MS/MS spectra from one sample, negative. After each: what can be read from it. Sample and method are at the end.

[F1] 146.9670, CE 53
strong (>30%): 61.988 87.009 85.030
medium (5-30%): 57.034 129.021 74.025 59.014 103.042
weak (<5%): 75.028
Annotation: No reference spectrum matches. Formula: undetermined. The spectrum may be mixed. Retention 231 s.

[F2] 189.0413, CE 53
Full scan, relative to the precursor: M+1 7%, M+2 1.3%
strong (>30%): 129.021 99.010 [C4H3O3- loss of C3H6O3] 189.041 [precursor]
medium (5-30%): 174.018 [C6H6O6-•] 68.998 [C3HO2- loss of C4H8O4] 86.001 71.014 [C3H3O2- loss of C4H6O4] 58.006
weak (<5%): 98.002 73.030 [C3H5O2- loss of C4H4O4] 96.994 [C4HO3- loss of C3H8O3] 72.993 113.997
Annotation: Ion formula C7H9O6-; adduct and structure open. Retention 228 s.

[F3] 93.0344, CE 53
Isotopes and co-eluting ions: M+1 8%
strong (>30%): 93.035 [precursor]
weak (<5%): 65.040 [C5H5- loss of CO] 75.024
Annotation: [M-H]- of C6H6O, probably Phenol, Oc1ccccc1. Likely class: Phenols. Retention 219 s.
Candidates for C6H6O [M-H]-, with the chance of each: 0.77 Phenol, Oc1ccccc1 | 0.03 3-methylidenecyclopenta-1,4-dien-1-ol, C=C1C=CC(O)=C1 | 0.20 not listed

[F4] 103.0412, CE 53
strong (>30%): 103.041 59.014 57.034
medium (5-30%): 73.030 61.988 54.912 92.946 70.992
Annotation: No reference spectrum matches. Formula: undetermined. The spectrum may be mixed. Retention 209 s.

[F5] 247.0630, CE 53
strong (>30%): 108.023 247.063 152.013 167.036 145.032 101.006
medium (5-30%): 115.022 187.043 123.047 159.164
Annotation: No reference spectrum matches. Formula: undetermined. Precursor loses C6H10O4 to 101.006. The spectrum may be mixed. Retention 222 s.

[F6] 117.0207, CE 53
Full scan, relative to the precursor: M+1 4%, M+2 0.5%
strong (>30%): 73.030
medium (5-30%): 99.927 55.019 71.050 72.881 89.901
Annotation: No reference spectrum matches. Formula: undetermined. Retention 228 s.

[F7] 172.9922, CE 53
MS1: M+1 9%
strong (>30%): 93.036 [C6H5O- loss of SO3] 79.958
medium (5-30%): 154.949 172.992 [precursor]
Annotation: Ion C6H5O4S-, likely [M-H]- of C6H6O4S; structure open. Retention 209 s.
Candidates for C6H6O4S [M-H]-, with the chance of each: 0.20 O-phenolsulfonic acid, O=S(=O)(O)c1ccccc1O | 0.18 Phenylsulfate, O=S(=O)(O)Oc1ccccc1 | 0.09 Phenolsulfonic acid, O=S(=O)(O)c1ccc(O)cc1 | 0.09 m-Phenolsulfonic acid, O=S(=O)(O)c1cccc(O)c1 | 0.08 4-oxocyclohexa-1,5-diene-1-sulfonic acid, O=C1C=CC(S(=O)(=O)O)=CC1 | 0.36 not listed

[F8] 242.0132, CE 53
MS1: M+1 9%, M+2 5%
strong (>30%): 162.057 [C9H8NO2- loss of SO3] 242.013 [precursor] 134.026 [C7H4NO2- loss of C2H4O3S]
medium (5-30%): 79.958 78.035 [C5H4N- loss of C4H4O5S] 161.049 [C9H7NO2-•] 106.031 [C6H4NO- loss of C3H4O4S]
weak (<5%): 120.047 [C7H6NO- loss of C2H2O4S] 134.062 [C8H8NO- loss of CO4S] 144.046
Annotation: Ion C9H8NO5S-, likely [M-H]- of C9H9NO5S; structure open. Retention 212 s.
Candidates for C9H9NO5S [M-H]-, with the chance of each: 0.15 C=CC(=O)Nc1ccc(OS(=O)(=O)O)cc1 (in silico) | 0.05 O=C1CCc2cc(OS(=O)(=O)O)ccc2N1 (in silico) | 0.80 not listed

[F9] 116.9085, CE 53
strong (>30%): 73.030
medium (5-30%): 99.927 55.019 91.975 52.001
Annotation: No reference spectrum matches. Formula: undetermined. The spectrum may be mixed. Retention 225 s.

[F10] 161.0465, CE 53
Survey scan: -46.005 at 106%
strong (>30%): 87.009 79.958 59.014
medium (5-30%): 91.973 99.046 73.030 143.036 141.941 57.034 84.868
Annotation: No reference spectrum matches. Formula: undetermined. Precursor loses H2O to 143.036. Retention 215 s.

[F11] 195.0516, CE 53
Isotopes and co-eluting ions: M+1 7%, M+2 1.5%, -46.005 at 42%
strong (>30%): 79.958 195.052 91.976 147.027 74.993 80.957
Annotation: Tentative composition C6H12NO4S-. What was isolated is the M+1 isotope of that ion. Retention 228 s.

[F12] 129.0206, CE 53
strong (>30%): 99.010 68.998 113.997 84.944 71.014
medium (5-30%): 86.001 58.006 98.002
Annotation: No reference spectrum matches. Formula: undetermined. Precursor loses CH2O to 99.010. The spectrum may be mixed. Retention 215 s.

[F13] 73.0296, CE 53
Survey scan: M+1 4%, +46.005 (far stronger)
strong (>30%): 73.030 [precursor]
medium (5-30%): 55.019 [C3H3O- loss of H2O]
weak (<5%): 59.250 55.645 69.933
Annotation: Ion C3H5O2-, likely [M-H]- of C3H6O2; structure open. This scan alone may not settle the call. Retention 208 s.
Candidates for C3H6O2 [M-H]-, with the chance of each: 0.33 propionate, CCC(=O)O | 0.09 Hydroxyacetone, CC(=O)CO | 0.06 Lactaldehyde, CC(O)C=O | 0.52 not listed

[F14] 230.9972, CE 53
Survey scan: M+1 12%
strong (>30%): 151.041 [C8H7O3- loss of SO3]
medium (5-30%): 108.023 [C6H4O2-•] 230.997 [precursor] 136.018 [C7H4O3-•] 95.015 [C5H3O2- loss of C3H4O4S] 92.028 [C6H4O-•] 91.973
weak (<5%): 91.978 225.754 210.767
Annotation: Tentative composition C8H7O6S-. Retention 212 s.
Candidates for C8H8O6S [M-H]-, with the chance of each: 0.22 methyl-4-hydroxybenzoate O-sulfate, COC(=O)c1ccc(OS(=O)(=O)O)cc1 | 0.04 Vanillin-4-sulfate, COc1cc(C=O)ccc1OS(=O)(=O)O | 0.74 not listed

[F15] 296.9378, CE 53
strong (>30%): 93.035 [C6H5O-] 137.026
medium (5-30%): 216.982 [C7H5O6S- loss of SO3] 55.968 88.951
Annotation: Tentative composition C7H5O9S2-. Retention 219 s.
Candidates for C7H6O9S2 [M-H]-, with the chance of each: 0.11 (3-formyl-5-sulfooxyphenyl) hydrogen sulfate, O=Cc1cc(OS(=O)(=O)O)cc(OS(=O)(=O)O)c1 | 0.09 Cc1c2cc(O)c(OS(=O)(=O)O)c1OS(=O)(=O)O2 (in silico) | 0.80 not listed

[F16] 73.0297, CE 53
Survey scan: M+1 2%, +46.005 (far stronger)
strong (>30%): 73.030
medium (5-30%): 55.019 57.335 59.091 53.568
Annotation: Tentative composition C3H5O2-. This scan alone may not settle the call. Retention 231 s.

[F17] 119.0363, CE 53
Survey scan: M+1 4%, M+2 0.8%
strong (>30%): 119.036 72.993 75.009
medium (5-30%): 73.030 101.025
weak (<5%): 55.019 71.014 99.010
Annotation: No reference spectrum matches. Formula: undetermined. Precursor loses H2O to 101.025. Retention 221 s.

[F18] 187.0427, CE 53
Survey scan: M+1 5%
strong (>30%): 115.022 [C5H7OS- loss of C3H4O2] 187.043 [precursor]
medium (5-30%): 133.435
weak (<5%): 58.872 69.618 63.754
Annotation: Ion C8H11O3S-, likely [M-H]- of C8H12O3S; structure open. This scan alone may not settle the call. Retention 228 s.

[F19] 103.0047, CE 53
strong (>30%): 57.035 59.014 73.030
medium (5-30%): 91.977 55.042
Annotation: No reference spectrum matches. Formula: undetermined. The spectrum may be mixed. Retention 212 s.

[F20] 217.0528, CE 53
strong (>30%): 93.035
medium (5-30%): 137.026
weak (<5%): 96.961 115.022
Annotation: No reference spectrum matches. Ranked ion formulas (unconfirmed): C9H13O4S- 0.14. The spectrum may be mixed. Retention 228 s.

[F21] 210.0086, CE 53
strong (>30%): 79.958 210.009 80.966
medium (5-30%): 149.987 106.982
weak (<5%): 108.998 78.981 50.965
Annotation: Likely inorganic or metal-containing ion. Retention 215 s.

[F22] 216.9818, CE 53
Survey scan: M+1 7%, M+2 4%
strong (>30%): 93.035 [C6H5O- loss of CO5S] 137.026 [C7H5O3- loss of SO3]
medium (5-30%): 216.982 [precursor]
weak (<5%): 96.961 [HO4S- loss of C7H4O2]
Annotation: Tentative composition C7H5O6S-. Likely class: Organic sulfuric acids and derivatives. Retention 224 s.
Candidates for C7H6O6S [M-H]-, with the chance of each: 0.11 4-Hydroxybenzoic acid sulfate, O=C(O)c1ccc(OS(=O)(=O)O)cc1 | 0.10 3-Hydroxybenzoic acid sulfate, O=C(O)c1cccc(OS(=O)(=O)O)c1 | 0.79 not listed

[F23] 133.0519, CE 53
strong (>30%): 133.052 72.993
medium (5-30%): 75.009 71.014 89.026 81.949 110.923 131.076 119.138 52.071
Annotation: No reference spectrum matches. Formula: undetermined. Retention 218 s.

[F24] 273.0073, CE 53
strong (>30%): 178.028 [C9H6O4-•] 273.008 [precursor] 193.052 [C10H9O4- loss of SO3] 133.031 [C8H5O2- loss of C2H4O5S] 134.039 [C8H6O2-•]
medium (5-30%): 137.026 [C7H5O3- loss of C3H4O4S] 139.041 [C7H7O3- loss of C3H2O4S] 109.990 79.958 151.867 159.867 175.228 88.072
Annotation: [M-H]- of C10H10O7S; best candidate, uncertain: ferulic acid 4-sulfate, COc1cc(C=CC(=O)O)ccc1OS(=O)(=O)O. Retention 215 s.
Candidates for C10H10O7S [M-H]-, with the chance of each: 0.54 ferulic acid 4-sulfate, COc1cc(C=CC(=O)O)ccc1OS(=O)(=O)O | 0.09 Isoferulic acid 3-sulfate, COc1ccc(C=CC(=O)O)cc1OS(=O)(=O)O | 0.37 not listed

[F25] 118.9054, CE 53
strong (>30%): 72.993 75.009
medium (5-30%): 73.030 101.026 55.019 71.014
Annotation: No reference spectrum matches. Formula: undetermined. The spectrum may be mixed. Retention 225 s.

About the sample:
Organism: Rattus norvegicus
Mass spectrometer: Thermo Q Exactive Orbitrap
Material: serum
Dose: 15 mg/kg/day
Time: 3 weeks treatment
Treatment: fluoxetine
Health: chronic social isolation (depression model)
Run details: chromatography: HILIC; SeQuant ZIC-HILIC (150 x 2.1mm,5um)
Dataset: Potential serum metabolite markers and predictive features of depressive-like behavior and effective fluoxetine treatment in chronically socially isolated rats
